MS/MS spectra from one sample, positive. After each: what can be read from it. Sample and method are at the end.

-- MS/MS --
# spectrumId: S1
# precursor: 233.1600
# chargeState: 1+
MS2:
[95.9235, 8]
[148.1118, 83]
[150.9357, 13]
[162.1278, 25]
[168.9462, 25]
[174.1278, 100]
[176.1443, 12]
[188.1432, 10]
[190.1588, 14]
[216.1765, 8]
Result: No confident match or formula. Retention time: 154 s.

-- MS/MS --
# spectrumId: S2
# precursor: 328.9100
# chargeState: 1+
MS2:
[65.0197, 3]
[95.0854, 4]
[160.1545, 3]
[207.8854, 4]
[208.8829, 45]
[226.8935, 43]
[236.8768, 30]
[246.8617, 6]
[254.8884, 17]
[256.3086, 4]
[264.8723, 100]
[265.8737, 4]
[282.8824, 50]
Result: Likely inorganic or metal-containing ion. Retention time: 154 s.

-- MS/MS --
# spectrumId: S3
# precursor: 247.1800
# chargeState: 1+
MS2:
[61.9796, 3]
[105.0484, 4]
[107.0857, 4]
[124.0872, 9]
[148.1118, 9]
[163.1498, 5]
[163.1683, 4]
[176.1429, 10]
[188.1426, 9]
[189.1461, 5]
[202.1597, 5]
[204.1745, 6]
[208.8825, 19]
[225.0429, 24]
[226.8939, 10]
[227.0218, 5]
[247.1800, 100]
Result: Best ion formula, uncertain: C15H23N2O+. Another ion of the same compound would help confirm this. Retention time: 154 s.

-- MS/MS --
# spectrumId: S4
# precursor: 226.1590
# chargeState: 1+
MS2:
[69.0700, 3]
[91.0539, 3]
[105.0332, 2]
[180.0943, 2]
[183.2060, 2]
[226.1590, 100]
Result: Ion formula C16H20N+; adduct and structure open. This scan alone may not settle the call. Retention time: 155 s.
Peaks:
226.1590 C16H20N+ precursor
91.0539 C7H7+ loss of C9H13N
69.0700 C5H9+ loss of C11H11N

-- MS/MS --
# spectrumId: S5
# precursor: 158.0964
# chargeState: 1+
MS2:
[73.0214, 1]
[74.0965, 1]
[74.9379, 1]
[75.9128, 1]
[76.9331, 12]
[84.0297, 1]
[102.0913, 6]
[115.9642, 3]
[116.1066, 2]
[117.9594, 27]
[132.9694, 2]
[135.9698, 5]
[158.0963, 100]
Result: Likely inorganic or metal-containing ion. Retention time: 156 s.

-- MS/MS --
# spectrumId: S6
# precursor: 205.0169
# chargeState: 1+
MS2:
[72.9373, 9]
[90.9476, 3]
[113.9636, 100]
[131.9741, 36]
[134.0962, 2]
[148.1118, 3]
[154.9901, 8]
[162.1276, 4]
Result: Likely inorganic or metal-containing ion. Retention time: 157 s.

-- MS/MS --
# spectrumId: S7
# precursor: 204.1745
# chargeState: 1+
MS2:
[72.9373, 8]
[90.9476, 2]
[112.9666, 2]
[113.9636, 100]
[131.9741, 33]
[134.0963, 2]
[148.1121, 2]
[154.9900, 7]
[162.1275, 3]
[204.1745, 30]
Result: Best ion formula, uncertain: C14H22N+. The call may need more than this one scan. Much of the strong signal is not assigned to this ion. Retention time: 157 s.

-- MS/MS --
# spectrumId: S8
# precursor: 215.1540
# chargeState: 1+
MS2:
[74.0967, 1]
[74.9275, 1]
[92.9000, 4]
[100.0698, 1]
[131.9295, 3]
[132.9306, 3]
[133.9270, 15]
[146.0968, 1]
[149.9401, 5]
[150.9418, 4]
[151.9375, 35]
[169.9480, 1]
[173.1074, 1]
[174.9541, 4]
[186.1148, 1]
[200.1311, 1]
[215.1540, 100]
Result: Likely inorganic or metal-containing ion. Retention time: 157 s.

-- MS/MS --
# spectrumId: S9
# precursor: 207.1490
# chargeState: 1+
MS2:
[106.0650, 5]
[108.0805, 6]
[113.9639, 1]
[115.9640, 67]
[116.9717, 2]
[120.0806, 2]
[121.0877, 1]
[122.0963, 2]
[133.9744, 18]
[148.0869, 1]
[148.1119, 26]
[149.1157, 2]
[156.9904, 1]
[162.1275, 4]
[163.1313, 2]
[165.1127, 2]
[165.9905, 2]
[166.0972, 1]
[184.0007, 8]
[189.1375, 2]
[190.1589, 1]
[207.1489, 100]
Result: Best ion formula, uncertain: C12H19N2O+. The call may need more than this one scan. Retention time: 158 s.

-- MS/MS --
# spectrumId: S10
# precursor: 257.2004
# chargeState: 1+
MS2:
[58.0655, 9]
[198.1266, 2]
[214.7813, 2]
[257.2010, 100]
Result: Best ion formula, uncertain: C17H25N2+. Retention time: 158 s.
Peaks:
257.2010 C17H25N2+ precursor
58.0655 C3H8N+ loss of C14H17N

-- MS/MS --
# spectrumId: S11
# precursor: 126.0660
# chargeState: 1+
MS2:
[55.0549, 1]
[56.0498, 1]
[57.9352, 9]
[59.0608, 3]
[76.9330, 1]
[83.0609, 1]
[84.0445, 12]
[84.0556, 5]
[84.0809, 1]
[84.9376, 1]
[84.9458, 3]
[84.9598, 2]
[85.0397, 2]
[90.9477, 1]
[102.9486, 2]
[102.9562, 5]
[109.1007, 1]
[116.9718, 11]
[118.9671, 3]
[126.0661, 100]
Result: C5H8N3O+; most likely C5H7N3O as [M+H]+. No structure assigned. Retention time: 159 s.

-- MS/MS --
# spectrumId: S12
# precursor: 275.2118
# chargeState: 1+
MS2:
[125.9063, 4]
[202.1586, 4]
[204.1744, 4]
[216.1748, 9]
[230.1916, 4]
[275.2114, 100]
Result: C17H27N2O+; most likely C17H26N2O as [M+H]+. No structure assigned. Retention time: 160 s.
Peaks:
275.2114 C17H27N2O+ precursor
216.1748 C15H22N+ loss of C2H5NO
204.1744 C14H22N+ loss of C3H5NO
202.1586 C14H20N+ loss of C3H7NO

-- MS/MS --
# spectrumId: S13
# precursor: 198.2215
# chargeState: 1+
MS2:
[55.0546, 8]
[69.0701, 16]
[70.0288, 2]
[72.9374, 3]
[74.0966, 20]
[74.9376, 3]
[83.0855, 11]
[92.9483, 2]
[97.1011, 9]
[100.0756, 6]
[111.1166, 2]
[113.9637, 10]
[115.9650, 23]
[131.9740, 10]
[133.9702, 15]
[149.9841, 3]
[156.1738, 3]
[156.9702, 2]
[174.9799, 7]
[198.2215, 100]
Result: C13H28N+; most likely C13H27N as [M+H]+. No structure assigned. Retention time: 160 s.

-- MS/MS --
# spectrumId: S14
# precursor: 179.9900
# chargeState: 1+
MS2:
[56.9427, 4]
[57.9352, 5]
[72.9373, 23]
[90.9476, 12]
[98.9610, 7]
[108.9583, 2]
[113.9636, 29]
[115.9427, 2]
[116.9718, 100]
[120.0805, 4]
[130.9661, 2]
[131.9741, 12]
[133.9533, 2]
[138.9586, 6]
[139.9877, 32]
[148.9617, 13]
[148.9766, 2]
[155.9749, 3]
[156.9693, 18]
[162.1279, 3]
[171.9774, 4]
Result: Likely inorganic or metal-containing ion. Retention time: 160 s.

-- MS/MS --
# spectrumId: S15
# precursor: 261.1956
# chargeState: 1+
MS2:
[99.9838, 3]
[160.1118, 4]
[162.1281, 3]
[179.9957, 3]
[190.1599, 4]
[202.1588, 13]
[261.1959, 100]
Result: Best ion formula, uncertain: C16H25N2O+. Retention time: 161 s.
Peaks:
261.1959 C16H25N2O+ precursor
202.1588 C14H20N+ loss of C2H5NO
190.1599 C13H20N+ loss of C3H5NO
162.1281 C11H16N+ loss of C5H9NO
160.1118 C11H14N+ loss of C5H11NO
Possible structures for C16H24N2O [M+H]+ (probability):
CC1CC2CC3=C(CCC(=O)N3)C3(C1)NCCCC23 (0.16)
CC(=NO)C(C)(C)N1CCC(c2ccccc2)CC1 (0.06)
CCC1=CC(CC)C2CC=CC=C2N1CC(=O)NC (0.05)
other (0.73)

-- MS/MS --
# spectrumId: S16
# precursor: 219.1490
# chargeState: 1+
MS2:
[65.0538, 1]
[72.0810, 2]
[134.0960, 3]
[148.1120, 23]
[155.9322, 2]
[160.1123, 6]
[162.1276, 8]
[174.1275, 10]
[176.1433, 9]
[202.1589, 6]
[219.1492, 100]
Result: C13H19N2O+; most likely C13H18N2O as [M+H]+. No structure assigned. Retention time: 164 s.
Peaks:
219.1492 C13H19N2O+ precursor
176.1433 C12H18N+ loss of HNCO
174.1275 C12H16N+ loss of CH3NO
162.1276 C11H16N+ loss of C2H3NO
160.1123 C11H14N+ loss of C2H5NO
148.1120 C10H14N+ loss of C3H5NO
134.0960 C9H12N+ loss of C4H7NO
72.0810 C4H10N+ loss of C9H9NO

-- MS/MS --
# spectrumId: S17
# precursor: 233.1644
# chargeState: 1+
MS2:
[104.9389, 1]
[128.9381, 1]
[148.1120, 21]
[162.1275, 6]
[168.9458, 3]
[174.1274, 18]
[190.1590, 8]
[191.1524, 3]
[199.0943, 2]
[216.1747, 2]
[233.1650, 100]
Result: C14H21N2O+; most likely C14H20N2O as [M+H]+. No structure assigned. Retention time: 165 s.
Peaks:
233.1650 C14H21N2O+ precursor
190.1590 C13H20N+ loss of HNCO
174.1274 C12H16N+ loss of C2H5NO
162.1275 C11H16N+ loss of C3H5NO
148.1120 C10H14N+ loss of C4H7NO

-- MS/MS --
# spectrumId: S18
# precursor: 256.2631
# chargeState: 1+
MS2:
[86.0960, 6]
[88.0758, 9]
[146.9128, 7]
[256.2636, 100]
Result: C16H34NO+; most likely C16H33NO as [M+H]+. No structure assigned. Retention time: 167 s.
Peaks:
256.2636 C16H34NO+ precursor
88.0758 C4H10NO+ loss of C12H24
86.0960 C5H12N+ loss of C11H22O

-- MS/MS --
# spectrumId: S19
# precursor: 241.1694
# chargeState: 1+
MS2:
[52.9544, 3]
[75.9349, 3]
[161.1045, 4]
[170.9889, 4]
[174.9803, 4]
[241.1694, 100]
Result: Ion formula C16H21N2+; adduct and structure open. This scan alone may not settle the call. Retention time: 168 s.

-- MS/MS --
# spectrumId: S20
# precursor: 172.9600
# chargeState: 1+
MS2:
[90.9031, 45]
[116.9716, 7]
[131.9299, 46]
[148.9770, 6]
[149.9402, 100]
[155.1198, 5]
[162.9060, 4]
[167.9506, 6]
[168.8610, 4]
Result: Likely inorganic or metal-containing ion. Retention time: 172 s.

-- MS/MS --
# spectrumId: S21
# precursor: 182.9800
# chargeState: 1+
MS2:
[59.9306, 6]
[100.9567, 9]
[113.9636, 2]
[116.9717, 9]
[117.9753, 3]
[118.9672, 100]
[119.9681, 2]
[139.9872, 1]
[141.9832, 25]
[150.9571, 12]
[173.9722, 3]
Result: Likely inorganic or metal-containing ion. Retention time: 174 s.

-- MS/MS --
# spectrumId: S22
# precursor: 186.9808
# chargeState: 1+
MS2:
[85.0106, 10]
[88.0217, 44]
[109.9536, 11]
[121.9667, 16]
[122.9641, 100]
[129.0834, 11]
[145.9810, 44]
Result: Likely inorganic or metal-containing ion. This scan alone may not settle the call. Retention time: 175 s.

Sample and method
Acquired on: Q Exactive
Sample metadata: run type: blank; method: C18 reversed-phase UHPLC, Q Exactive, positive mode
Dataset: SEED - Rat Cecum
